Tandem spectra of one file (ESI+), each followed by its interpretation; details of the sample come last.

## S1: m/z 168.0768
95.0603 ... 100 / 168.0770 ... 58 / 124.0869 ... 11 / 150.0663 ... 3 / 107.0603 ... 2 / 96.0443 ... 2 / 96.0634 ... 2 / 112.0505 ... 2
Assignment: [M+H]+ of C7H9N3O2, probably Spinacine, O=C(O)C1Cc2[nH]cnc2CN1. Retention 15 s.
Fragment ions: m/z 168.0770 C7H10N3O2+ precursor; m/z 124.0869 C6H10N3+ loss of CO2; m/z 95.0603 C5H7N2+ loss of C2H3NO2
Chance of each structure for C7H9N3O2 [M+H]+: 0.85 Spinacine, O=C(O)C1Cc2[nH]cnc2CN1; 0.15 other

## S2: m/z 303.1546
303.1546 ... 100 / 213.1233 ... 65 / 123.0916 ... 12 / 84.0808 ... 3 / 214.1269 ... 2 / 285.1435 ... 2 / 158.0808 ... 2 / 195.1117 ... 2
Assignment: Ion formula probably C13H23N2O6+. This scan alone may not settle the call. Retention 15 s.
Fragment ions: m/z 303.1546 C13H23N2O6+ precursor; m/z 213.1233 C10H17N2O3+ loss of C3H6O3; m/z 123.0916 C7H11N2+ loss of C6H12O6; m/z 84.0808 C5H10N+

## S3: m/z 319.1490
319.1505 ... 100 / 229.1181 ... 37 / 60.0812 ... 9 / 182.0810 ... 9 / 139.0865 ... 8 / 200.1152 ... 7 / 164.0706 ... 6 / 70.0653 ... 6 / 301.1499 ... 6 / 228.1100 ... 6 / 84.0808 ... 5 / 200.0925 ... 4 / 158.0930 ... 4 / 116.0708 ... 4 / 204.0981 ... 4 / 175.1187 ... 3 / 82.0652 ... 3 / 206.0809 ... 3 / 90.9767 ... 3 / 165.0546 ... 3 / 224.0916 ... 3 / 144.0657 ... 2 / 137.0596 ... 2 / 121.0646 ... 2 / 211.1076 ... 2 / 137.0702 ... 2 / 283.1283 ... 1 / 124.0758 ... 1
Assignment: Precursor loses C6H12O6 to 139.0865, C8H13NO5 to 116.0708. By mass alone: 144.0657 C6H10NO3+, 139.0865 C7H11N2O+, 121.0646 C8H9O+, 116.0708 C5H10NO2+, 84.0808 C5H10N+, 82.0652 C5H8N+, 70.0653 C4H8N+, 60.0812 C3H10N+. Often a marker: 70.0653 (proline immonium); isomers are possible. Tentative formulas, best first: C13H23N2O7+ 0.16. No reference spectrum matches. Retention 16 s.

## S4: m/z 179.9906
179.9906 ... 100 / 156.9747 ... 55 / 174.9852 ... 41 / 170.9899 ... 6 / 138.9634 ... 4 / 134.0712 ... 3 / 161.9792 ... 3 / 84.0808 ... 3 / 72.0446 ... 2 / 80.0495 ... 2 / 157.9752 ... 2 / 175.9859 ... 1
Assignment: Reads as inorganic or metal-containing ion. Retention 16 s.

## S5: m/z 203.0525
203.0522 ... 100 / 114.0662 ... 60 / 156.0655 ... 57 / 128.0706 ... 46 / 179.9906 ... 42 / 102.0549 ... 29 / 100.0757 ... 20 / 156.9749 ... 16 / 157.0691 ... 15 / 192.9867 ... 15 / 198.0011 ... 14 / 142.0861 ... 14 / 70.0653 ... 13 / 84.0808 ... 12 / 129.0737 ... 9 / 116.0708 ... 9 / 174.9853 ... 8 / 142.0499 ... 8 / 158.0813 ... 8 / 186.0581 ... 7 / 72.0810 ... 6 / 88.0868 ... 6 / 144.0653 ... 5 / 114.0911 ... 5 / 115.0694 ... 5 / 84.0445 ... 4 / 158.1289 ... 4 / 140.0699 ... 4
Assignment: By mass alone: 84.0445 C4H6NO+. Formula: undetermined. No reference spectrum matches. Retention 16 s.

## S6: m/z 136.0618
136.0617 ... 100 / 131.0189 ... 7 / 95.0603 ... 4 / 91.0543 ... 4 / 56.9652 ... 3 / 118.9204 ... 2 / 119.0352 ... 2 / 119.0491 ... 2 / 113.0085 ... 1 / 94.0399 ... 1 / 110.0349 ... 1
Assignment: The ion is C5H6N5+. Retention 17 s.

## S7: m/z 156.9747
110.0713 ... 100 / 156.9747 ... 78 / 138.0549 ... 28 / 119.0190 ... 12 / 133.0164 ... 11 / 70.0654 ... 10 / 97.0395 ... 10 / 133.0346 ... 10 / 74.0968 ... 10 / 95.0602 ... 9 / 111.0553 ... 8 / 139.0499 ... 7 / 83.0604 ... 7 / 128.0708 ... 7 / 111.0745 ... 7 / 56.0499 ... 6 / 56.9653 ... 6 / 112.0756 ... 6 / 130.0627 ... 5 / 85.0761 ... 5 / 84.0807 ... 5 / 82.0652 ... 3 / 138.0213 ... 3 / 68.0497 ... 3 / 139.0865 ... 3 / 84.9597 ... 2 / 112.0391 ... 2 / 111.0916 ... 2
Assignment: Formula: undetermined. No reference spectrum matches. Retention 18 s.

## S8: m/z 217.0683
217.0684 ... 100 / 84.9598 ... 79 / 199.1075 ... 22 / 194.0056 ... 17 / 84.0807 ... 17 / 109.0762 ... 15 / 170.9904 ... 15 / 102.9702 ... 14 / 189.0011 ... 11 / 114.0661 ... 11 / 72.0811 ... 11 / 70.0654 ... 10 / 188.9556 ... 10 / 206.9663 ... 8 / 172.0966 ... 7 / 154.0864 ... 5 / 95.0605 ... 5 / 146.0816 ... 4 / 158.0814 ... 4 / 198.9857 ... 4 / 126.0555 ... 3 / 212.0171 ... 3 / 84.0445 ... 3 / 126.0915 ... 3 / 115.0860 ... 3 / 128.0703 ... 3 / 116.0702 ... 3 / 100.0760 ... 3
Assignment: By mass alone: 114.0661 C4H8N3O+, 109.0762 C6H9N2+, 95.0605 C5H7N2+, 70.0654 C4H8N+. Formula: undetermined. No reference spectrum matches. Retention 18 s.

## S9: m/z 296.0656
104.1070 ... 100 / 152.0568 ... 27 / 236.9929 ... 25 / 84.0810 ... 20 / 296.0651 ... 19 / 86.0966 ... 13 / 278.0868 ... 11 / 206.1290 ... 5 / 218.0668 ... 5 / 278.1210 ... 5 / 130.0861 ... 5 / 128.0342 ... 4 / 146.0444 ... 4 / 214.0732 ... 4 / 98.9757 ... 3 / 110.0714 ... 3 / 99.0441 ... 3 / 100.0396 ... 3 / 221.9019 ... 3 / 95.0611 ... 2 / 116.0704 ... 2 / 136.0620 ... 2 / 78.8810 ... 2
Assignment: [M+K]+ of C8H20NO6P, probably Glycero-3-phosphocholine, C[N+](C)(C)CCOP(=O)([O-])OCC(O)CO. This scan alone may not settle the call. Retention 18 s.
Fragment ions: m/z 296.0651 C8H20KNO6P+ precursor; m/z 236.9929 C5H11KO6P+ loss of C3H9N; m/z 130.0861 C6H12NO2+ loss of C2H8KO4P; m/z 128.0342 C5H6NO3+ loss of C3H14KO3P; m/z 104.1070 C5H14NO+ choline; m/z 86.0966 C5H12N+; m/z 84.0810 C5H10N+
Chance of each structure for C8H20NO6P [M+K]+: 0.88 Glycero-3-phosphocholine, C[N+](C)(C)CCOP(=O)([O-])OCC(O)CO; 0.12 other

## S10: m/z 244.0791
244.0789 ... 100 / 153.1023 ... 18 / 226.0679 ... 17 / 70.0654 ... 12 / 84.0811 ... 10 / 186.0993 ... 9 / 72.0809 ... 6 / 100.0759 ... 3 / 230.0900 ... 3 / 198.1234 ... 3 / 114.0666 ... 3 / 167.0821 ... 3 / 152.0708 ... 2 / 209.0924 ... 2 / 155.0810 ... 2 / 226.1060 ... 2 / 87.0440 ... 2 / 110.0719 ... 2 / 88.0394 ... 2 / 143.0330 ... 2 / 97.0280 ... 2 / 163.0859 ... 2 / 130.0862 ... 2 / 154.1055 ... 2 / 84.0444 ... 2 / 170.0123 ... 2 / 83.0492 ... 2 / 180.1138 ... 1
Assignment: Ion C8H15NNaO6+, likely [M+Na]+ of C8H15NO6; structure open. Retention 19 s.
Fragment ions: m/z 244.0789 C8H15NNaO6+ precursor; m/z 226.0679 C8H13NNaO5+ loss of H2O; m/z 152.0708 C8H10NO2+ loss of H5NaO4; m/z 143.0330 C6H7O4+ loss of C2H8NNaO2; m/z 130.0862 C6H12NO2+ loss of C2H3NaO4; m/z 100.0759 C5H10NO+ loss of C3H5NaO5; m/z 97.0280 C5H5O2+ loss of C3H10NNaO4; m/z 88.0394 C3H6NO2+ loss of C5H9NaO4; m/z 87.0440 C4H7O2+ loss of C4H8NNaO4; m/z 84.0811 C5H10N+ loss of C3H5NaO6; m/z 84.0444 C4H6NO+ loss of C4H9NaO5; m/z 83.0492 C5H7O+ loss of C3H8NNaO5; m/z 72.0809 C4H10N+ loss of C4H5NaO6; m/z 70.0654 C4H8N+ loss of C4H7NaO6
Chance of each structure for C8H15NO6 [M+Na]+: 0.18 N-acetylglucosamine, CC(=O)NC1C(O)OC(CO)C(O)C1O; 0.04 N-Acetyl-D-Mannosamine, CC(=O)NC(C=O)C(O)C(O)C(O)CO; 0.78 other

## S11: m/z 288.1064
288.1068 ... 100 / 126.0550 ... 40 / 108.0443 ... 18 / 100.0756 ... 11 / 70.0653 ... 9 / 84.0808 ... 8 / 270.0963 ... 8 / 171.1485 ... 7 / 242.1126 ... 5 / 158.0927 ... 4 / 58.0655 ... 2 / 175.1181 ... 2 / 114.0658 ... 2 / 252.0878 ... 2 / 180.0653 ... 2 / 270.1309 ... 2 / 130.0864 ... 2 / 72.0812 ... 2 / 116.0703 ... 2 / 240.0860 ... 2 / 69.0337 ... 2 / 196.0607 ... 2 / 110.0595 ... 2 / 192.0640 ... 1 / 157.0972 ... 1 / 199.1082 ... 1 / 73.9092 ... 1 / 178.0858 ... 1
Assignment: Precursor loses H2O to 270.0963, C6H10O5 to 126.0550, C6H12O6 to 108.0443. Tentative formulas, best first: C12H18NO7+ 0.79; C10H19NNaO7+ 0.18. If right, neutral C12H17NO7, [M+H]+. If C12H18NO7+: fragment formulas: 270.0963 C12H16NO6+, 252.0878 C12H14NO5+, 240.0860 C11H14NO5+, 180.0653 C9H10NO3+, 130.0864 C6H12NO2+, 126.0550 C6H8NO2+, 116.0703 C5H10NO2+, 108.0443 C6H6NO+, 100.0756 C5H10NO+, 84.0808 C5H10N+, 72.0812 C4H10N+, 70.0653 C4H8N+, 58.0655 C3H8N+. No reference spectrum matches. Retention 19 s.

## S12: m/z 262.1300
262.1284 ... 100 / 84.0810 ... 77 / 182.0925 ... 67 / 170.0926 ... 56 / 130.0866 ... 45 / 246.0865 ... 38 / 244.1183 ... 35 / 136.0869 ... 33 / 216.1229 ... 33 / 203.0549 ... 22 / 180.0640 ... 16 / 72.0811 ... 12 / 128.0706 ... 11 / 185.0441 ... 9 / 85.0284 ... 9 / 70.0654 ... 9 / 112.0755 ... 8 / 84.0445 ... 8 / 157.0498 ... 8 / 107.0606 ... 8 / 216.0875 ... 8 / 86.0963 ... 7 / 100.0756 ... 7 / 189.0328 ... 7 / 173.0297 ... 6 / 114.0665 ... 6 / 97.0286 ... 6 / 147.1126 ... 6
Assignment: Tentative formulas, best first: C12H16N5O2+ 0.89. If right, neutral C12H15N5O2, [M+H]+. If C12H16N5O2+: fragment formulas: 216.0875 C10H10N5O+, 182.0925 C8H12N3O2+, 170.0926 C7H12N3O2+, 136.0869 C7H10N3+, 130.0866 C6H12NO2+, 128.0706 C6H10NO2+, 114.0665 C4H8N3O+, 112.0755 C6H10NO+, 107.0606 C6H7N2+, 100.0756 C5H10NO+, 97.0286 C5H5O2+, 86.0963 C5H12N+, 85.0284 C4H5O2+, 84.0810 C5H10N+, 84.0445 C4H6NO+, 72.0811 C4H10N+, 70.0654 C4H8N+. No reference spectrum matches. Retention 20 s.

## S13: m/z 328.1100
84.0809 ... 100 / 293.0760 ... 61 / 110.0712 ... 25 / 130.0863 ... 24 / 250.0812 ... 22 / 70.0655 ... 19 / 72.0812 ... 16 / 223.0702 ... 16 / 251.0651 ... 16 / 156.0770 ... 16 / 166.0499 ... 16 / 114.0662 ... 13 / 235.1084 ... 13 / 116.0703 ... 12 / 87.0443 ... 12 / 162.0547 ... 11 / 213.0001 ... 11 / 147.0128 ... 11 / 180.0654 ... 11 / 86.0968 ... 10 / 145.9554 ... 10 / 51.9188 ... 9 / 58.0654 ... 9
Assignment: By mass alone: 156.0770 C6H10N3O2+, 130.0863 C6H12NO2+, 116.0703 C5H10NO2+, 114.0662 C4H8N3O+, 110.0712 C5H8N3+, 87.0443 C4H7O2+, 86.0968 C5H12N+, 84.0809 C5H10N+, 72.0812 C4H10N+, 70.0655 C4H8N+, 58.0654 C3H8N+. Often a marker: 110.0712 (histidine immonium), 84.0809 (lysine or pipecolate immonium), 70.0655 (proline immonium); isomers are possible. Formula: undetermined. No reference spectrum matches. Retention 20 s.

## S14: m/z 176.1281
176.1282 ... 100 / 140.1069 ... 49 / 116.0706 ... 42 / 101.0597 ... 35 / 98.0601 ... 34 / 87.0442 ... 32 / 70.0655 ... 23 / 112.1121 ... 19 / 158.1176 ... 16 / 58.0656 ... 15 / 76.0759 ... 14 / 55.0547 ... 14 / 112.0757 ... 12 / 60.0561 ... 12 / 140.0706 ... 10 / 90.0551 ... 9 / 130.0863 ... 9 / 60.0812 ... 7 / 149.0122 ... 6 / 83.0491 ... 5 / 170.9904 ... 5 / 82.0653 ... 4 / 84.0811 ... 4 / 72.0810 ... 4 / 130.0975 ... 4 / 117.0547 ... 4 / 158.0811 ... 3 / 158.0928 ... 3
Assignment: [M+H]+ of C8H17NO3; best candidate, uncertain: 5-(2-hydroxypropylamino)pentanoic acid, CC(O)CNCCCCC(=O)O. Retention 20 s.
Fragment ions: m/z 176.1282 C8H18NO3+ precursor; m/z 158.1176 C8H16NO2+ loss of H2O; m/z 140.1069 C8H14NO+ loss of 2 H2O; m/z 130.0863 C6H12NO2+ loss of C2H6O; m/z 117.0547 C5H9O3+ loss of C3H9N; m/z 116.0706 C5H10NO2+ loss of C3H8O; m/z 112.1121 C7H14N+ loss of CH2O2 + H2O; m/z 112.0757 C6H10NO+ loss of C2H8O2; m/z 101.0597 C5H9O2+ loss of C3H9NO; m/z 98.0601 C5H8NO+ loss of C3H10O2; m/z 90.0551 C3H8NO2+ loss of C5H10O; m/z 87.0442 C4H7O2+ loss of C4H11NO; m/z 84.0811 C5H10N+ loss of C3H8O3; m/z 83.0491 C5H7O+ loss of C3H11NO2; m/z 82.0653 C5H8N+ loss of C3H10O3; m/z 76.0759 C3H10NO+ loss of C5H8O2; m/z 72.0810 C4H10N+ loss of C4H8O3; m/z 70.0655 C4H8N+ loss of C4H10O3; m/z 60.0812 C3H10N+ loss of C5H8O3; m/z 58.0656 C3H8N+ loss of C5H10O3; m/z 55.0547 C4H7+ loss of C4H11NO3
Chance of each structure for C8H17NO3 [M+H]+: 0.60 5-(2-hydroxypropylamino)pentanoic acid, CC(O)CNCCCCC(=O)O; 0.09 5-(3-hydroxypropylamino)pentanoic acid, O=C(O)CCCCNCCCO; 0.31 other

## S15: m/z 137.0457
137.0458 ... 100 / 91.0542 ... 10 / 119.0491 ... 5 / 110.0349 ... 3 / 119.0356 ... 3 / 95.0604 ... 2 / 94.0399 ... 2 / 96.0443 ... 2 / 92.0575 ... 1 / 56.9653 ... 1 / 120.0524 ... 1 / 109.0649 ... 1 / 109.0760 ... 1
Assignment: The ion is C5H5N4O+. Retention 20 s.

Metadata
Sample origin: Mus musculus
Instrument: Q Exactive
Latitude and longitude as deposited: 40.10 N, 107.25 W
Treatment: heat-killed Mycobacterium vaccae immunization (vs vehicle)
Time: day -1
Material: feces
Strain: C57BL/6N
Setting: normal light:dark cycle
Social defeat: SHC
Method: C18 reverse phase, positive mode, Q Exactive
Project: ONR Primary - Stool
